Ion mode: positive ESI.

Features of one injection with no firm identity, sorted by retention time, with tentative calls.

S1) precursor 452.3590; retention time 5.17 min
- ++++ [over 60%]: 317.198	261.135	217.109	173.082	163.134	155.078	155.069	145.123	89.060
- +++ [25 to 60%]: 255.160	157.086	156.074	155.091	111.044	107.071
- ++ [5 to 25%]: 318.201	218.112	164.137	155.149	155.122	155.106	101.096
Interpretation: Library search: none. No confident formula. Fragments with one fitting formula: 163.134 C8H19O3+, 107.071 C4H11O3+, 89.060 C4H9O2+. The spectrum may be mixed.

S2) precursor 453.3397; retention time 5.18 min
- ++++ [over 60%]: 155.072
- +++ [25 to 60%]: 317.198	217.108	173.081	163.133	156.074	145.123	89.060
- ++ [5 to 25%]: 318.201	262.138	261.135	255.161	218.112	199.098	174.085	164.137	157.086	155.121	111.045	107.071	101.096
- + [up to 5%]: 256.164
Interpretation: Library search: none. No confident formula. Fragments with one fitting formula: 163.133 C8H19O3+, 155.072 C8H11O3+, 107.071 C4H11O3+, 89.060 C4H9O2+. The spectrum may be mixed.

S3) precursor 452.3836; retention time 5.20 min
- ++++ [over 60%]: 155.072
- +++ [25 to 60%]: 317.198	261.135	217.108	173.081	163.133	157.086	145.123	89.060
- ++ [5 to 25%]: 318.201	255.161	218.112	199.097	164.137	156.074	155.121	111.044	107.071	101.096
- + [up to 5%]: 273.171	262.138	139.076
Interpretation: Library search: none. No confident formula. Fragments with one fitting formula: 163.133 C8H19O3+, 155.072 C8H11O3+, 107.071 C4H11O3+, 89.060 C4H9O2+. The spectrum may be mixed.

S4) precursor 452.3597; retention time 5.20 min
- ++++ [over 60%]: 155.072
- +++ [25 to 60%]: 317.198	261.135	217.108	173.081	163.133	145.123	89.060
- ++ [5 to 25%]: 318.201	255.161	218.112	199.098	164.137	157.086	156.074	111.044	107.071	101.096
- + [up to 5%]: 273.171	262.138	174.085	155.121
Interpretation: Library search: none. No confident formula. Fragments with one fitting formula: 163.133 C8H19O3+, 155.072 C8H11O3+, 107.071 C4H11O3+, 89.060 C4H9O2+. The spectrum may be mixed.

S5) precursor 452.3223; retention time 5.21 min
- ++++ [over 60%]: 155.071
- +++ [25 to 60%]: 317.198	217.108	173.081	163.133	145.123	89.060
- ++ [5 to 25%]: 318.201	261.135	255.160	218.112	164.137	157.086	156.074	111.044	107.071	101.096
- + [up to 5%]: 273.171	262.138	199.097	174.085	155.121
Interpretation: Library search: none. No confident formula. Fragments with one fitting formula: 163.133 C8H19O3+, 155.071 C8H11O3+, 107.071 C4H11O3+, 89.060 C4H9O2+. The spectrum may be mixed.

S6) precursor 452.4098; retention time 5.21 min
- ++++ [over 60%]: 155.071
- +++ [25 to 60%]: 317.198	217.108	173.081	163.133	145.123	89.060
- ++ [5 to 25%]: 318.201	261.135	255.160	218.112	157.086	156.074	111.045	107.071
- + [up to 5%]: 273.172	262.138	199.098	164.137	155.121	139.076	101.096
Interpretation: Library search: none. No confident formula. Fragments with one fitting formula: 163.133 C8H19O3+, 155.071 C8H11O3+, 107.071 C4H11O3+, 89.060 C4H9O2+. The spectrum may be mixed.

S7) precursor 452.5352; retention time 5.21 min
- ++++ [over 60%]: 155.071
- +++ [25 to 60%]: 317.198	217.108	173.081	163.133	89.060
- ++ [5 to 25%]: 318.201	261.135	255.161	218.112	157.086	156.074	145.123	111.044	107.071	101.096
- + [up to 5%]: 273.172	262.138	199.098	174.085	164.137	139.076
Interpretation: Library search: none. No confident formula. Fragments with one fitting formula: 163.133 C8H19O3+, 155.071 C8H11O3+, 107.071 C4H11O3+, 89.060 C4H9O2+. The spectrum may be mixed.

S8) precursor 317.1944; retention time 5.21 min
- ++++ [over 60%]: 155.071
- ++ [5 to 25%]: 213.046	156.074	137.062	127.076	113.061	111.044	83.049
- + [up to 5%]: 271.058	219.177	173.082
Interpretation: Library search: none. No confident formula. Fragments with one fitting formula: 113.061 C6H9O2+. The spectrum may be mixed.
